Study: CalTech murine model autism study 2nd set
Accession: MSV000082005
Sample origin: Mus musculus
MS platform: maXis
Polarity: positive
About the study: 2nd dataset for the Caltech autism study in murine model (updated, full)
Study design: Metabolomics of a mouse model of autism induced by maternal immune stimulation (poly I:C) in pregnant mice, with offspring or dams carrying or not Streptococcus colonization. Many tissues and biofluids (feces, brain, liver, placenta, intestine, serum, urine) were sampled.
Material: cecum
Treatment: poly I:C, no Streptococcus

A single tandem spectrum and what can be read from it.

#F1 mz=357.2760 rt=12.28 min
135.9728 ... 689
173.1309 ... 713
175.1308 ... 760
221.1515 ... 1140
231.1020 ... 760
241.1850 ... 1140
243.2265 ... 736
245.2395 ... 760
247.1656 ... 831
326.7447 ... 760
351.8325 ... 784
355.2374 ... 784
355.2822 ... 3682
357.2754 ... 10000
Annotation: No confident match or formula.
